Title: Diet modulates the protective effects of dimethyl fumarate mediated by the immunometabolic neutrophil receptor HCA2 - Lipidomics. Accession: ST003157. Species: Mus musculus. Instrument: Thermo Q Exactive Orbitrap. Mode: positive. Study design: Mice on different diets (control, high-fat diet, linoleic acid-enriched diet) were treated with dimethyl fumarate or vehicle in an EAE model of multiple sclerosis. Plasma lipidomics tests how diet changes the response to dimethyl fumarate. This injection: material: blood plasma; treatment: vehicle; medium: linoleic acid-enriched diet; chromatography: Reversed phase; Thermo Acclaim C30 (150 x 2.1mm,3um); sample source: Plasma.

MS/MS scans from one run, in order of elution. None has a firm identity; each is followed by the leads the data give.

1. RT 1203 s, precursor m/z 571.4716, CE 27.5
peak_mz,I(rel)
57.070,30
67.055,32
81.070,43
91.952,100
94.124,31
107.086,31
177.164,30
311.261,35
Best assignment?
Ion formula C35H64NaO4+; adduct and structure open. This ion alone may not settle the call. Confidence 0.98.
Fragment ions: 311.261 C19H35O3+; 177.164 C13H21+; 107.086 C8H11+; 81.070 C6H9+; 67.055 C5H7+; 57.070 C4H9+

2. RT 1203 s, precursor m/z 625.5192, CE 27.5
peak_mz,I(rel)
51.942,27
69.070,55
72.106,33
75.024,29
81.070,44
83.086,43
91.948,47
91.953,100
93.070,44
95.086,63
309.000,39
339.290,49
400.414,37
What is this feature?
Ion formula C41H69O4+; adduct and structure open. Likely class: Glycerolipids. This scan alone may not settle the call. Confidence 0.97.
Fragment ions: 339.290 C21H39O3+; 95.086 C7H11+; 93.070 C7H9+; 83.086 C6H11+; 81.070 C6H9+; 69.070 C5H9+

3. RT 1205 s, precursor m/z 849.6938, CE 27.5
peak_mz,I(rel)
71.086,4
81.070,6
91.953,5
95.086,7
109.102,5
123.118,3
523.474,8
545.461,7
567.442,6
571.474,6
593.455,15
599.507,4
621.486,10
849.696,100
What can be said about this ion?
Likely formula C53H94O6 ([M+Na]+, ion C53H94NaO6+). Likely class: Glycerolipids. Confidence 0.90.
Fragment ions: 849.696 C53H94NaO6+ (precursor); 621.486 C39H66NaO4+; 593.455 C37H62NaO4+; 545.461 C35H61O4+; 123.118 C9H15+; 109.102 C8H13+; 95.086 C7H11+; 81.070 C6H9+; 71.086 C5H11+

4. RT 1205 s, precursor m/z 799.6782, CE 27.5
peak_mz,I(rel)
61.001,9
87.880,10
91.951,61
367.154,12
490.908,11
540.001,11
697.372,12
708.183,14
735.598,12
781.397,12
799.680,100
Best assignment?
Ion formula C49H92NaO6+; adduct and structure open. This ion alone may not settle the call. Some main peaks are unassigned, so the spectrum may be mixed.

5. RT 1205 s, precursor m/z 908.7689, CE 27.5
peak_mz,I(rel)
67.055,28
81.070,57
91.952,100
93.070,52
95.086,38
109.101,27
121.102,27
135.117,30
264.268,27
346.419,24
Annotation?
Ion formula probably C58H102NO6+. Confidence 0.80.
Fragment ions: 264.268 C18H34N+; 135.117 C10H15+; 121.102 C9H13+; 109.101 C8H13+; 95.086 C7H11+; 93.070 C7H9+; 81.070 C6H9+; 67.055 C5H7+

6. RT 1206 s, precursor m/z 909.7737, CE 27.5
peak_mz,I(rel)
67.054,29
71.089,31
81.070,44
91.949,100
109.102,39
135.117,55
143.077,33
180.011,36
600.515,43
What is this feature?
Ion formula probably C58H102NO6+. The selected precursor is its M+1 isotope peak. Confidence 0.79.

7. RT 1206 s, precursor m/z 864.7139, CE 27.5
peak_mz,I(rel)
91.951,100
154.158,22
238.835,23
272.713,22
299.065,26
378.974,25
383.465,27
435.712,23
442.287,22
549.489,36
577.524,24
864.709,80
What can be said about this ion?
Ion formula C54H96NaO6+; adduct and structure open. The selected precursor is its M+1 isotope peak.

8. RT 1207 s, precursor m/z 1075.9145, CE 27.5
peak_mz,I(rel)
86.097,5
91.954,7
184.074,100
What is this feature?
[M+H]+ of C65H123N2O7P; a weak lead is CCCCCC=CCC=CCCCCCCCCCCCC(=O)NC(COP(=O)([O-])OCC[N+](C)(C)C)C(C=CCCCCCCCCCCCCC)OC(=O)CCCCCCCCCC=CCCCCCCCC or something close to it. Confidence 0.51.
Fragment ions: 184.074 C5H15NO4P+; 86.097 C5H12N+

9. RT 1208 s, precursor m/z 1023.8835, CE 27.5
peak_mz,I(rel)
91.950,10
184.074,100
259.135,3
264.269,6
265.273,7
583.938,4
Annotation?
[M+H]+ of C61H119N2O7P; a weak lead is CCCCCCCCC=CCCCCCC(=O)NC(COP(=O)([O-])OCC[N+](C)(C)C)C(C=CCCCCCCCCCCC)OC(=O)CCCCCCCCCCCCCCCCCCCCCCC or something close to it. Confidence 0.51.
Fragment ions: 264.269 C18H34N+; 184.074 C5H15NO4P+

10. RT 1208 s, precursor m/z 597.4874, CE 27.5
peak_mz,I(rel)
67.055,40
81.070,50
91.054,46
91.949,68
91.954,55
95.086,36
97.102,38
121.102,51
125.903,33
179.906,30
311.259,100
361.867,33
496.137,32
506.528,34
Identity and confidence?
Ion formula C39H65O4+; adduct and structure open. This scan alone may not settle the call. Confidence 0.91.
Fragment ions: 311.259 C19H35O3+; 121.102 C9H13+; 97.102 C7H13+; 95.086 C7H11+; 91.054 C7H7+; 81.070 C6H9+; 67.055 C5H7+

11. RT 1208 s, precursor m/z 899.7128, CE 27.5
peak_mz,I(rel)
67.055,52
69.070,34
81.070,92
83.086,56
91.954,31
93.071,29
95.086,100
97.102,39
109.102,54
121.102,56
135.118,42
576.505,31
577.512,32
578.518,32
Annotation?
Ion formula probably C57H96NaO6+. The spectrum may be mixed.
Fragment ions: 135.118 C10H15+; 121.102 C9H13+; 109.102 C8H13+; 97.102 C7H13+; 95.086 C7H11+; 93.071 C7H9+; 83.086 C6H11+; 81.070 C6H9+; 69.070 C5H9+; 67.055 C5H7+

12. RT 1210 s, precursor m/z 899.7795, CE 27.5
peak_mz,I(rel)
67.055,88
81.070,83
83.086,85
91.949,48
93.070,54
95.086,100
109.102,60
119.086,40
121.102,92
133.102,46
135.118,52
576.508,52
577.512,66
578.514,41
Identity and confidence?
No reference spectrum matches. No confident formula. By mass alone: 135.118 C10H15+, 133.102 C10H13+, 121.102 C9H13+, 119.086 C9H11+, 109.102 C8H13+, 95.086 C7H11+, 93.070 C7H9+, 83.086 C6H11+, 81.070 C6H9+, 67.055 C5H7+.

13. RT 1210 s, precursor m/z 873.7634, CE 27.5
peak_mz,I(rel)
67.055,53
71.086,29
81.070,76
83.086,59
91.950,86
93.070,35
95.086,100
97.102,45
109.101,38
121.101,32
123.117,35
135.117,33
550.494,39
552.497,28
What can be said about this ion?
Ion formula probably C54H101N2O6+. This ion alone may not settle the call. Confidence 0.51.
Fragment ions: 552.497 C34H66NO4+; 135.117 C10H15+; 123.117 C9H15+; 121.101 C9H13+; 109.101 C8H13+; 97.102 C7H13+; 95.086 C7H11+; 93.070 C7H9+; 83.086 C6H11+; 81.070 C6H9+; 71.086 C5H11+; 67.055 C5H7+

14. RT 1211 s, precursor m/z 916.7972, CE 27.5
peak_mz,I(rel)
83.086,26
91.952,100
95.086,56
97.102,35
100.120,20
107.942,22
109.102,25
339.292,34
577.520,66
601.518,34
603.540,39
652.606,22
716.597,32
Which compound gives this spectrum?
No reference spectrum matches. No confident formula. By mass alone: 109.102 C8H13+, 97.102 C7H13+, 95.086 C7H11+, 83.086 C6H11+.

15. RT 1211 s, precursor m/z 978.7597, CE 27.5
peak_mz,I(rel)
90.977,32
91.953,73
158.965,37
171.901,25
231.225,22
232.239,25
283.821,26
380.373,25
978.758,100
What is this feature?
Ion formula probably C63H102NaO6+. The selected precursor is its M+1 isotope peak.

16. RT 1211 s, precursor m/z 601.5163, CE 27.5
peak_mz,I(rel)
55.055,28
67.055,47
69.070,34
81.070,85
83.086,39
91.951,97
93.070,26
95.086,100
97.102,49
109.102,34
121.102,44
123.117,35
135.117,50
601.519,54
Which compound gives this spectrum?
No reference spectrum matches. No confident formula. By mass alone: 135.117 C10H15+, 123.117 C9H15+, 121.102 C9H13+, 109.102 C8H13+, 97.102 C7H13+, 95.086 C7H11+, 83.086 C6H11+, 81.070 C6H9+, 69.070 C5H9+, 67.055 C5H7+, 55.055 C4H7+.

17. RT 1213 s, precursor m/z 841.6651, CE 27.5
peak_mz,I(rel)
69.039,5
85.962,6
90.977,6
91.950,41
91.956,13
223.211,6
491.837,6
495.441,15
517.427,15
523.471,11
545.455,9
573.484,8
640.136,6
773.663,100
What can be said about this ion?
Ion formula C51H94KO6+; adduct and structure open. This ion alone may not settle the call.

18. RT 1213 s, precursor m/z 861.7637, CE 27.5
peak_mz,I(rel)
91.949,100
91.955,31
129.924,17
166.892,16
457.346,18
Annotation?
Ion formula probably C53H101N2O6+. This ion alone may not settle the call. Some main peaks are unassigned, so the spectrum may be mixed.

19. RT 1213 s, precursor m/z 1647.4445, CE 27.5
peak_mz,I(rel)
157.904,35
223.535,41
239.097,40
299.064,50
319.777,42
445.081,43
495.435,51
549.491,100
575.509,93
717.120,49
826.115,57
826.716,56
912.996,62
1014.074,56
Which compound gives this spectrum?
Ion formula C104H192NO12+; adduct and structure open. This ion alone may not settle the call. Some main peaks are unassigned, so the spectrum may be mixed.

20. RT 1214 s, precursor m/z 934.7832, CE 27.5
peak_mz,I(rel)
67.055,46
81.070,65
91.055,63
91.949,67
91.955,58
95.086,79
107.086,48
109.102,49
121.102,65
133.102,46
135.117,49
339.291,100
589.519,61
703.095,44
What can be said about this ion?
Ion formula probably C60H104NO6+.
Fragment ions: 589.519 C38H69O4+; 339.291 C21H39O3+; 135.117 C10H15+; 133.102 C10H13+; 121.102 C9H13+; 109.102 C8H13+; 107.086 C8H11+; 95.086 C7H11+; 91.055 C7H7+; 81.070 C6H9+; 67.055 C5H7+

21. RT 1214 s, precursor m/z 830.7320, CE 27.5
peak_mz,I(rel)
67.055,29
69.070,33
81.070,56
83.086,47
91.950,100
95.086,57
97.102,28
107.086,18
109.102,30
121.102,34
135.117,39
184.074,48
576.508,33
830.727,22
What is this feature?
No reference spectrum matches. No confident formula. By mass alone: 135.117 C10H15+, 121.102 C9H13+, 109.102 C8H13+, 107.086 C8H11+, 97.102 C7H13+, 83.086 C6H11+, 81.070 C6H9+, 69.070 C5H9+, 67.055 C5H7+.

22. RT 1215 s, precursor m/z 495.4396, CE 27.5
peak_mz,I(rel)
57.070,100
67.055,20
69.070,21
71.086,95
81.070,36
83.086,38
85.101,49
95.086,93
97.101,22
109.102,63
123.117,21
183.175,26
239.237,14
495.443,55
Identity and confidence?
Ion formula probably C31H59O4+.
Fragment ions: 495.443 C31H59O4+ (precursor); 239.237 C16H31O+; 183.175 C12H23O+; 123.117 C9H15+; 109.102 C8H13+; 97.101 C7H13+; 95.086 C7H11+; 85.101 C6H13+; 83.086 C6H11+; 81.070 C6H9+; 71.086 C5H11+; 69.070 C5H9+; 67.055 C5H7+; 57.070 C4H9+

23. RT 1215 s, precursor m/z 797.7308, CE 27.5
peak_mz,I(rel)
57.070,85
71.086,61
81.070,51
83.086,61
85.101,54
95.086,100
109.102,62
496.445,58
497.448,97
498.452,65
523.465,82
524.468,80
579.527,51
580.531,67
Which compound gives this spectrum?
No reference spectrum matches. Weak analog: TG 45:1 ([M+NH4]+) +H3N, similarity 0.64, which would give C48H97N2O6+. No confident formula. By mass alone: 109.102 C8H13+, 95.086 C7H11+, 85.101 C6H13+, 83.086 C6H11+, 81.070 C6H9+, 71.086 C5H11+, 57.070 C4H9+.

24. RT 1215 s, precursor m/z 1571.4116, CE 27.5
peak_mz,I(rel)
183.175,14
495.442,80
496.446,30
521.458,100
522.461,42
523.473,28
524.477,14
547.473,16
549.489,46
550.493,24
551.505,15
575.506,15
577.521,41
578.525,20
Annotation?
Ion formula C98H188NO12+; adduct and structure open. This ion alone may not settle the call. Some main peaks are unassigned, so the spectrum may be mixed.

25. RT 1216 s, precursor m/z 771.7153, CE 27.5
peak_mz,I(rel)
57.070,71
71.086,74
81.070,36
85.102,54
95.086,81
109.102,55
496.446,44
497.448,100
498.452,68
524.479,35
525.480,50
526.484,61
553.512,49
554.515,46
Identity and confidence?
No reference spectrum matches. No confident formula. By mass alone: 109.102 C8H13+, 95.086 C7H11+, 85.102 C6H13+, 81.070 C6H9+, 71.086 C5H11+, 57.070 C4H9+.

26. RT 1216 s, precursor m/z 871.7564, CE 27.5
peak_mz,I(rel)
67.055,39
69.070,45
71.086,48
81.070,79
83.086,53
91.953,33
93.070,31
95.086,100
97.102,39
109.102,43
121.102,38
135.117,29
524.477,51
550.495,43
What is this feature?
Ion formula C55H100NO6+; adduct and structure open. Likely class: Glycerolipids. The selected precursor is its M+1 isotope peak. Confidence 0.98.

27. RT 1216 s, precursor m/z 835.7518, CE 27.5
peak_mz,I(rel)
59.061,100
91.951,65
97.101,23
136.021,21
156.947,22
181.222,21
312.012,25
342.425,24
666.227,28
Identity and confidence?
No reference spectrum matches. No confident formula. By mass alone: 97.101 C7H13+, 59.061 C2H7N2+.

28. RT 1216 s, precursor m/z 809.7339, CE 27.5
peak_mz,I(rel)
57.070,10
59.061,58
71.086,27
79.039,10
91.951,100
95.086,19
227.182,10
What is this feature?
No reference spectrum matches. No confident formula. By mass alone: 79.039 C2H7O3+, 71.086 C5H11+, 59.061 C2H7N2+, 57.070 C4H9+.

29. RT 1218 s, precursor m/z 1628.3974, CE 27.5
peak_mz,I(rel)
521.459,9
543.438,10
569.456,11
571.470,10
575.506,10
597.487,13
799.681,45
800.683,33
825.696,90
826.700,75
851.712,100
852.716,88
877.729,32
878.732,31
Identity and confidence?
Ion formula probably C102H188NaO12+. This ion alone may not settle the call. Some main peaks are unassigned, so the spectrum may be mixed.
